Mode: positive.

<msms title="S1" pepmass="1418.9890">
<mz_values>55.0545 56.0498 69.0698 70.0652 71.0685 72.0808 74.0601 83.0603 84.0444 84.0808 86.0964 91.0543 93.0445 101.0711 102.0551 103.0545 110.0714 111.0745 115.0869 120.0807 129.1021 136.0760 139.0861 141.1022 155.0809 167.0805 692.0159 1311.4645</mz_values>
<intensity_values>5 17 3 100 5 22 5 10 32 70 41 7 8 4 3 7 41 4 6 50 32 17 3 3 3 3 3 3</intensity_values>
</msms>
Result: Fragments with one fitting formula: 136.0760 C8H10NO+, 129.1021 C6H13N2O+, 115.0869 C5H11N2O+, 110.0714 C5H8N3+, 103.0545 C8H7+, 93.0445 C5H5N2+, 91.0543 C7H7+, 86.0964 C5H12N+, 84.0808 C5H10N+, 84.0444 C4H6NO+, 83.0603 C4H7N2+, 74.0601 C3H8NO+, 72.0808 C4H10N+, 70.0652 C4H8N+, 56.0498 C3H6N+. Possible markers: 136.0760 (tyrosine immonium), 110.0714 (histidine immonium), 86.0964 (leucine or isoleucine immonium). Eluted at 302 s.

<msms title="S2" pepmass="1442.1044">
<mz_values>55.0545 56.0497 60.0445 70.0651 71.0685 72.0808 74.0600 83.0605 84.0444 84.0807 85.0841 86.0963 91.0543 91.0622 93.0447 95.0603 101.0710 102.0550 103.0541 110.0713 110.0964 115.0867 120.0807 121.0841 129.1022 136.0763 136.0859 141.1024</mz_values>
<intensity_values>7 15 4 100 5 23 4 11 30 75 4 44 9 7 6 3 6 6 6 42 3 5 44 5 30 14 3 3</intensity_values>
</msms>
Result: Fragments with one fitting formula: 129.1022 C6H13N2O+, 115.0867 C5H11N2O+, 110.0713 C5H8N3+, 103.0541 C8H7+, 102.0550 C4H8NO2+, 101.0710 C4H9N2O+, 93.0447 C5H5N2+, 91.0543 C7H7+, 86.0963 C5H12N+, 84.0807 C5H10N+, 84.0444 C4H6NO+, 83.0605 C4H7N2+, 72.0808 C4H10N+, 70.0651 C4H8N+, 56.0497 C3H6N+, 55.0545 C4H7+. Possible markers: 110.0713 (histidine immonium), 86.0963 (leucine or isoleucine immonium), 84.0807 (lysine or pipecolate immonium). Eluted at 306 s.

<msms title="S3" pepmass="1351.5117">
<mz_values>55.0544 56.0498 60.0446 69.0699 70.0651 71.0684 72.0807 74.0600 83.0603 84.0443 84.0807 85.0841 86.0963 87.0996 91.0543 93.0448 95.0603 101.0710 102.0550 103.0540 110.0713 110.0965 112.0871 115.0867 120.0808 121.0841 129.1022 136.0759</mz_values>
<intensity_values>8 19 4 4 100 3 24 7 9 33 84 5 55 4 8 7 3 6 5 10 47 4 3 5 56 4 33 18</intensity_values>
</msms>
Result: Fragments with one fitting formula: 136.0759 C8H10NO+, 129.1022 C6H13N2O+, 110.0713 C5H8N3+, 103.0540 C8H7+, 102.0550 C4H8NO2+, 101.0710 C4H9N2O+, 93.0448 C5H5N2+, 91.0543 C7H7+, 86.0963 C5H12N+, 84.0807 C5H10N+, 84.0443 C4H6NO+, 83.0603 C4H7N2+, 74.0600 C3H8NO+, 72.0807 C4H10N+, 70.0651 C4H8N+, 56.0498 C3H6N+, 55.0544 C4H7+. Possible markers: 136.0759 (tyrosine immonium), 110.0713 (histidine immonium), 86.0963 (leucine or isoleucine immonium). Eluted at 307 s.

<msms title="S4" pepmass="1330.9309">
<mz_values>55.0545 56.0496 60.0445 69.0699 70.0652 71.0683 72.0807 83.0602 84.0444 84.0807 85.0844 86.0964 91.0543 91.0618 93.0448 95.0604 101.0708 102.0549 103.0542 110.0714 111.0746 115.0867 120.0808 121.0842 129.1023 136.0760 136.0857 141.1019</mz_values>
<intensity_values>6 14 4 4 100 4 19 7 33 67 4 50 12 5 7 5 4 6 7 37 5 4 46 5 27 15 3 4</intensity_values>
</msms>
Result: Fragments with one fitting formula: 136.0760 C8H10NO+, 129.1023 C6H13N2O+, 110.0714 C5H8N3+, 103.0542 C8H7+, 102.0549 C4H8NO2+, 93.0448 C5H5N2+, 91.0543 C7H7+, 86.0964 C5H12N+, 84.0807 C5H10N+, 84.0444 C4H6NO+, 83.0602 C4H7N2+, 72.0807 C4H10N+, 70.0652 C4H8N+, 56.0496 C3H6N+, 55.0545 C4H7+. Possible markers: 110.0714 (histidine immonium), 86.0964 (leucine or isoleucine immonium), 84.0807 (lysine or pipecolate immonium). Eluted at 307 s.

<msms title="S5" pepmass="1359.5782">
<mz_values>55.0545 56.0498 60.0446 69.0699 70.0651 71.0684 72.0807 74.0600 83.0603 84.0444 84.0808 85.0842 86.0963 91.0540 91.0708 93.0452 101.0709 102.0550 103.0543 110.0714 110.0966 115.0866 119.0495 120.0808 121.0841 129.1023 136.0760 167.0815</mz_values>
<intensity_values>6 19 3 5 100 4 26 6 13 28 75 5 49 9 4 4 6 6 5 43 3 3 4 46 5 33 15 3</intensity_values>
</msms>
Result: Fragments with one fitting formula: 136.0760 C8H10NO+, 129.1023 C6H13N2O+, 110.0714 C5H8N3+, 103.0543 C8H7+, 102.0550 C4H8NO2+, 101.0709 C4H9N2O+, 91.0540 C7H7+, 86.0963 C5H12N+, 84.0808 C5H10N+, 84.0444 C4H6NO+, 83.0603 C4H7N2+, 74.0600 C3H8NO+, 72.0807 C4H10N+, 70.0651 C4H8N+, 56.0498 C3H6N+, 55.0545 C4H7+. Possible markers: 136.0760 (tyrosine immonium), 110.0714 (histidine immonium), 86.0963 (leucine or isoleucine immonium). Eluted at 307 s.

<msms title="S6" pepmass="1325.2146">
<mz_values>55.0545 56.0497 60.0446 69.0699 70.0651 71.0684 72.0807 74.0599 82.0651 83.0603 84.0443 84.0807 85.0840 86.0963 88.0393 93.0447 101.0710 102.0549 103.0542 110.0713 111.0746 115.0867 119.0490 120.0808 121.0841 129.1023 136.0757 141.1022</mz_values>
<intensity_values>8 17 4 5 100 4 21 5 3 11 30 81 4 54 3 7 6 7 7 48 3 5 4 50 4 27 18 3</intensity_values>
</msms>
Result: Fragments with one fitting formula: 136.0757 C8H10NO+, 129.1023 C6H13N2O+, 110.0713 C5H8N3+, 103.0542 C8H7+, 102.0549 C4H8NO2+, 101.0710 C4H9N2O+, 93.0447 C5H5N2+, 86.0963 C5H12N+, 84.0807 C5H10N+, 84.0443 C4H6NO+, 83.0603 C4H7N2+, 72.0807 C4H10N+, 70.0651 C4H8N+, 69.0699 C5H9+, 56.0497 C3H6N+, 55.0545 C4H7+. Possible markers: 136.0757 (tyrosine immonium), 110.0713 (histidine immonium), 86.0963 (leucine or isoleucine immonium). Eluted at 308 s.

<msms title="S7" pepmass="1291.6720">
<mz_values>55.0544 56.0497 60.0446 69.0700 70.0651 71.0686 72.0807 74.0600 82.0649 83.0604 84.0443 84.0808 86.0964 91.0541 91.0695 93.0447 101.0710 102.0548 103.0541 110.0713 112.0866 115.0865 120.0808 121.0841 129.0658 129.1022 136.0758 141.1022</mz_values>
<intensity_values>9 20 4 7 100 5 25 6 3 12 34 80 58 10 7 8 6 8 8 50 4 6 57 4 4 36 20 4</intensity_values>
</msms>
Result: Fragments with one fitting formula: 136.0758 C8H10NO+, 129.1022 C6H13N2O+, 115.0865 C5H11N2O+, 110.0713 C5H8N3+, 103.0541 C8H7+, 102.0548 C4H8NO2+, 101.0710 C4H9N2O+, 93.0447 C5H5N2+, 91.0541 C7H7+, 86.0964 C5H12N+, 84.0808 C5H10N+, 84.0443 C4H6NO+, 83.0604 C4H7N2+, 74.0600 C3H8NO+, 72.0807 C4H10N+, 70.0651 C4H8N+, 69.0700 C5H9+, 56.0497 C3H6N+, 55.0544 C4H7+. Possible markers: 136.0758 (tyrosine immonium), 110.0713 (histidine immonium), 86.0964 (leucine or isoleucine immonium). Eluted at 309 s.

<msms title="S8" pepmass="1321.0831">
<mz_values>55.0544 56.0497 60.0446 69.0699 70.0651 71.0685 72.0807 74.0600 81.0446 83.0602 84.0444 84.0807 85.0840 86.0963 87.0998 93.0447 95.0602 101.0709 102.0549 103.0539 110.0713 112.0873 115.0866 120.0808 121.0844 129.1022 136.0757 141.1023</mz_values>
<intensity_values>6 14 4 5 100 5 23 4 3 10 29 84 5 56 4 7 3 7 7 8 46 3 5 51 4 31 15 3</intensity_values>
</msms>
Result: Fragments with one fitting formula: 136.0757 C8H10NO+, 129.1022 C6H13N2O+, 110.0713 C5H8N3+, 103.0539 C8H7+, 102.0549 C4H8NO2+, 101.0709 C4H9N2O+, 93.0447 C5H5N2+, 86.0963 C5H12N+, 84.0807 C5H10N+, 84.0444 C4H6NO+, 83.0602 C4H7N2+, 72.0807 C4H10N+, 70.0651 C4H8N+, 69.0699 C5H9+, 56.0497 C3H6N+, 55.0544 C4H7+. Possible markers: 110.0713 (histidine immonium), 86.0963 (leucine or isoleucine immonium), 84.0807 (lysine or pipecolate immonium). Eluted at 309 s.

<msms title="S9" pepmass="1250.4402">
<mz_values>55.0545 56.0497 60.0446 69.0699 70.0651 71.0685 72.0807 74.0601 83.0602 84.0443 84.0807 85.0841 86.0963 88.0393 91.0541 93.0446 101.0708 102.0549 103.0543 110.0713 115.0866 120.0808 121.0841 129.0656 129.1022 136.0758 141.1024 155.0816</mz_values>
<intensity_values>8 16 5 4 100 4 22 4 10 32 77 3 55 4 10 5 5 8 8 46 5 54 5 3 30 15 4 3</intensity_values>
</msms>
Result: Fragments with one fitting formula: 136.0758 C8H10NO+, 129.1022 C6H13N2O+, 110.0713 C5H8N3+, 103.0543 C8H7+, 102.0549 C4H8NO2+, 93.0446 C5H5N2+, 91.0541 C7H7+, 86.0963 C5H12N+, 84.0807 C5H10N+, 84.0443 C4H6NO+, 83.0602 C4H7N2+, 72.0807 C4H10N+, 70.0651 C4H8N+, 56.0497 C3H6N+, 55.0545 C4H7+. Possible markers: 110.0713 (histidine immonium), 86.0963 (leucine or isoleucine immonium), 84.0807 (lysine or pipecolate immonium). Eluted at 309 s.

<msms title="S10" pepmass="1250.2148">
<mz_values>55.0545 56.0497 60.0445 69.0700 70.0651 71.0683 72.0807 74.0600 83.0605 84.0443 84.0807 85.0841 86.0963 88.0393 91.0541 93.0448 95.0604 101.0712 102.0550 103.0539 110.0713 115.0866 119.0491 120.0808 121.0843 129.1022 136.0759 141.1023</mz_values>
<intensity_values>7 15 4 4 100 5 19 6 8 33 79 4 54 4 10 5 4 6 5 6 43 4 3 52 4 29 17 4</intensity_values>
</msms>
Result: Fragments with one fitting formula: 136.0759 C8H10NO+, 129.1022 C6H13N2O+, 110.0713 C5H8N3+, 103.0539 C8H7+, 102.0550 C4H8NO2+, 101.0712 C4H9N2O+, 93.0448 C5H5N2+, 91.0541 C7H7+, 86.0963 C5H12N+, 84.0807 C5H10N+, 84.0443 C4H6NO+, 83.0605 C4H7N2+, 74.0600 C3H8NO+, 72.0807 C4H10N+, 70.0651 C4H8N+, 56.0497 C3H6N+, 55.0545 C4H7+. Possible markers: 136.0759 (tyrosine immonium), 110.0713 (histidine immonium), 86.0963 (leucine or isoleucine immonium). Eluted at 310 s.

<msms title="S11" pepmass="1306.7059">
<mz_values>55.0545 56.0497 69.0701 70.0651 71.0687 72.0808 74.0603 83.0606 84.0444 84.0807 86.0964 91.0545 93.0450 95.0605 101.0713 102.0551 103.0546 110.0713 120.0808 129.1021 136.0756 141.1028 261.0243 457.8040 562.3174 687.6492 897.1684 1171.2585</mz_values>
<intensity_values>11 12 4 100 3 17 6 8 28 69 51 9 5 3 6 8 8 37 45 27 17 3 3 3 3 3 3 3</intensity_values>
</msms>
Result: Fragments with one fitting formula: 136.0756 C8H10NO+, 129.1021 C6H13N2O+, 110.0713 C5H8N3+, 103.0546 C8H7+, 102.0551 C4H8NO2+, 101.0713 C4H9N2O+, 93.0450 C5H5N2+, 91.0545 C7H7+, 86.0964 C5H12N+, 84.0807 C5H10N+, 84.0444 C4H6NO+, 83.0606 C4H7N2+, 74.0603 C3H8NO+, 72.0808 C4H10N+, 70.0651 C4H8N+, 56.0497 C3H6N+, 55.0545 C4H7+. Possible markers: 136.0756 (tyrosine immonium), 110.0713 (histidine immonium), 86.0964 (leucine or isoleucine immonium). Eluted at 310 s.

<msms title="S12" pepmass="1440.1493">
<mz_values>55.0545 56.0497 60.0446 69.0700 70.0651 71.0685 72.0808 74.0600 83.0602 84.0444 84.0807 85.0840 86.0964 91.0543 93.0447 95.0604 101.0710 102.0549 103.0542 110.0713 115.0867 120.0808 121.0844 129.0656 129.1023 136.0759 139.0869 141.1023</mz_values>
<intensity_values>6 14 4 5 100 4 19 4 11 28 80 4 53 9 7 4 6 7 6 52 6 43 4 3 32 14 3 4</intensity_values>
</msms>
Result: Fragments with one fitting formula: 136.0759 C8H10NO+, 129.1023 C6H13N2O+, 115.0867 C5H11N2O+, 110.0713 C5H8N3+, 103.0542 C8H7+, 102.0549 C4H8NO2+, 101.0710 C4H9N2O+, 93.0447 C5H5N2+, 91.0543 C7H7+, 86.0964 C5H12N+, 84.0807 C5H10N+, 84.0444 C4H6NO+, 83.0602 C4H7N2+, 72.0808 C4H10N+, 70.0651 C4H8N+, 69.0700 C5H9+, 56.0497 C3H6N+, 55.0545 C4H7+. Possible markers: 110.0713 (histidine immonium), 86.0964 (leucine or isoleucine immonium), 84.0807 (lysine or pipecolate immonium). Eluted at 310 s.

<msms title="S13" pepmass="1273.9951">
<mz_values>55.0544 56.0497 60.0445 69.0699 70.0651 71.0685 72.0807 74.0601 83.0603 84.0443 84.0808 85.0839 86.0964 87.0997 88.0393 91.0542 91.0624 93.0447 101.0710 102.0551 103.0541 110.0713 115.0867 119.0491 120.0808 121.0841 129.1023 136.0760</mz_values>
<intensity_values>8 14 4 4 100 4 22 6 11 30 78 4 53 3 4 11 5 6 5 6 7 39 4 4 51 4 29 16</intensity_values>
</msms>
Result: Fragments with one fitting formula: 136.0760 C8H10NO+, 129.1023 C6H13N2O+, 110.0713 C5H8N3+, 103.0541 C8H7+, 102.0551 C4H8NO2+, 93.0447 C5H5N2+, 91.0542 C7H7+, 86.0964 C5H12N+, 84.0808 C5H10N+, 84.0443 C4H6NO+, 83.0603 C4H7N2+, 74.0601 C3H8NO+, 72.0807 C4H10N+, 70.0651 C4H8N+, 56.0497 C3H6N+, 55.0544 C4H7+. Possible markers: 136.0760 (tyrosine immonium), 110.0713 (histidine immonium), 86.0964 (leucine or isoleucine immonium). Eluted at 311 s.

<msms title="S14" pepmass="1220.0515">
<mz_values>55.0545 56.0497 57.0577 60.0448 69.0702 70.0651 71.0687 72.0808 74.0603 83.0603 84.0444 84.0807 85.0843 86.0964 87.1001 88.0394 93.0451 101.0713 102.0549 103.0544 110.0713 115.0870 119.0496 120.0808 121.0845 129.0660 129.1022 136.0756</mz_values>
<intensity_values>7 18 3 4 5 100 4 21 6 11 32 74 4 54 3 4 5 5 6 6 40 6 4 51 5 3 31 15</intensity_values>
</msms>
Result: Fragments with one fitting formula: 136.0756 C8H10NO+, 129.1022 C6H13N2O+, 115.0870 C5H11N2O+, 110.0713 C5H8N3+, 103.0544 C8H7+, 102.0549 C4H8NO2+, 101.0713 C4H9N2O+, 93.0451 C5H5N2+, 86.0964 C5H12N+, 84.0807 C5H10N+, 84.0444 C4H6NO+, 83.0603 C4H7N2+, 74.0603 C3H8NO+, 72.0808 C4H10N+, 70.0651 C4H8N+, 69.0702 C5H9+, 56.0497 C3H6N+, 55.0545 C4H7+. Possible markers: 136.0756 (tyrosine immonium), 110.0713 (histidine immonium), 86.0964 (leucine or isoleucine immonium). Eluted at 311 s.

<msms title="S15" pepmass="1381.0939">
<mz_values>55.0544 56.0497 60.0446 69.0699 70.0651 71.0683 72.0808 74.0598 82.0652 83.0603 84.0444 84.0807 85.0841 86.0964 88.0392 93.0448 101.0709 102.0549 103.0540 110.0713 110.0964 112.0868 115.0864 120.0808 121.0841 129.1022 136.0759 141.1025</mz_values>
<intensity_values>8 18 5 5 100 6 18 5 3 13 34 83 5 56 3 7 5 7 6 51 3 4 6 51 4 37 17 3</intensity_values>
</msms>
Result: Fragments with one fitting formula: 136.0759 C8H10NO+, 129.1022 C6H13N2O+, 115.0864 C5H11N2O+, 110.0713 C5H8N3+, 103.0540 C8H7+, 102.0549 C4H8NO2+, 101.0709 C4H9N2O+, 93.0448 C5H5N2+, 86.0964 C5H12N+, 84.0807 C5H10N+, 84.0444 C4H6NO+, 83.0603 C4H7N2+, 74.0598 C3H8NO+, 72.0808 C4H10N+, 70.0651 C4H8N+, 56.0497 C3H6N+, 55.0544 C4H7+. Possible markers: 136.0759 (tyrosine immonium), 110.0713 (histidine immonium), 86.0964 (leucine or isoleucine immonium). Eluted at 312 s.

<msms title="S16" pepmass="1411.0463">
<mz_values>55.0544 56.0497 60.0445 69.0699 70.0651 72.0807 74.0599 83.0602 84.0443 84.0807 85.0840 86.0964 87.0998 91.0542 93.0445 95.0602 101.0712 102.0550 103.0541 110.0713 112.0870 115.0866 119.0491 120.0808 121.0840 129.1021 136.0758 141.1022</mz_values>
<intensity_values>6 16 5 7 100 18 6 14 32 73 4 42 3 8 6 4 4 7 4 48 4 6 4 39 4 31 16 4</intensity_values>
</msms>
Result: Fragments with one fitting formula: 136.0758 C8H10NO+, 129.1021 C6H13N2O+, 115.0866 C5H11N2O+, 110.0713 C5H8N3+, 102.0550 C4H8NO2+, 93.0445 C5H5N2+, 91.0542 C7H7+, 86.0964 C5H12N+, 84.0807 C5H10N+, 84.0443 C4H6NO+, 83.0602 C4H7N2+, 74.0599 C3H8NO+, 72.0807 C4H10N+, 70.0651 C4H8N+, 69.0699 C5H9+, 60.0445 C2H6NO+, 56.0497 C3H6N+, 55.0544 C4H7+. Possible markers: 136.0758 (tyrosine immonium), 110.0713 (histidine immonium), 86.0964 (leucine or isoleucine immonium). Eluted at 314 s.

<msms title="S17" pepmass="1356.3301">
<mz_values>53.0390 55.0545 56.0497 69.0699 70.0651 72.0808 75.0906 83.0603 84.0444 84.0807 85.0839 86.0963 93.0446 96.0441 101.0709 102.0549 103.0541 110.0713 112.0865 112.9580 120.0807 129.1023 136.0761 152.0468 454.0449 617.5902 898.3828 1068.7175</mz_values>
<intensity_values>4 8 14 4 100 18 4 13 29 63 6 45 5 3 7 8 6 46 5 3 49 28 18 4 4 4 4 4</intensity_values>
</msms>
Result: Fragments with one fitting formula: 136.0761 C8H10NO+, 129.1023 C6H13N2O+, 110.0713 C5H8N3+, 103.0541 C8H7+, 102.0549 C4H8NO2+, 101.0709 C4H9N2O+, 86.0963 C5H12N+, 84.0807 C5H10N+, 84.0444 C4H6NO+, 83.0603 C4H7N2+, 72.0808 C4H10N+, 70.0651 C4H8N+, 56.0497 C3H6N+, 55.0545 C4H7+. Possible markers: 136.0761 (tyrosine immonium), 110.0713 (histidine immonium), 86.0963 (leucine or isoleucine immonium). Eluted at 314 s.

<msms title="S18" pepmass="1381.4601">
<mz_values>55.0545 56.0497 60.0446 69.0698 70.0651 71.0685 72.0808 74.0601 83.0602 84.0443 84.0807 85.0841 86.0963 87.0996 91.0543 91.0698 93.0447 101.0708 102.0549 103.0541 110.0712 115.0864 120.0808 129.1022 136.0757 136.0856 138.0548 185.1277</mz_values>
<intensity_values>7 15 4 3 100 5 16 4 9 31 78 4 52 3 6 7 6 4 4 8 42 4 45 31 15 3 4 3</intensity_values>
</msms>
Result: Fragments with one fitting formula: 136.0757 C8H10NO+, 129.1022 C6H13N2O+, 110.0712 C5H8N3+, 103.0541 C8H7+, 93.0447 C5H5N2+, 91.0543 C7H7+, 86.0963 C5H12N+, 84.0807 C5H10N+, 84.0443 C4H6NO+, 83.0602 C4H7N2+, 72.0808 C4H10N+, 70.0651 C4H8N+, 56.0497 C3H6N+, 55.0545 C4H7+. Possible markers: 136.0757 (tyrosine immonium), 110.0712 (histidine immonium), 86.0963 (leucine or isoleucine immonium). Eluted at 314 s.

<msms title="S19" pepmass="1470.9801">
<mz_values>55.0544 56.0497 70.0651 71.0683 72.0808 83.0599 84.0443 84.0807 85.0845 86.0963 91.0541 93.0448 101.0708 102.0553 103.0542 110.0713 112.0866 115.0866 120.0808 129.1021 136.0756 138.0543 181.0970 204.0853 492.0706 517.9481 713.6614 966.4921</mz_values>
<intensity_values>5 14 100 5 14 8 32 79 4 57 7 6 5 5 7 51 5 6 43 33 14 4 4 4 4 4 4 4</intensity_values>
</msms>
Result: Fragments with one fitting formula: 136.0756 C8H10NO+, 129.1021 C6H13N2O+, 115.0866 C5H11N2O+, 112.0866 C5H10N3+, 110.0713 C5H8N3+, 103.0542 C8H7+, 101.0708 C4H9N2O+, 93.0448 C5H5N2+, 91.0541 C7H7+, 86.0963 C5H12N+, 84.0807 C5H10N+, 84.0443 C4H6NO+, 83.0599 C4H7N2+, 72.0808 C4H10N+, 70.0651 C4H8N+, 56.0497 C3H6N+, 55.0544 C4H7+. Possible markers: 110.0713 (histidine immonium), 86.0963 (leucine or isoleucine immonium), 84.0807 (lysine or pipecolate immonium). Eluted at 315 s.

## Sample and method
Species: Mus musculus
MS platform: Q Exactive
Study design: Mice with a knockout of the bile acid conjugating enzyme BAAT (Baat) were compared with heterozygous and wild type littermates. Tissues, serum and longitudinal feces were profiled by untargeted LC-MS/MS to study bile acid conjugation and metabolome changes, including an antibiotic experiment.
Material: blood serum
Extract: 70% methanol
Study: BAAT knockout mouse metabolome
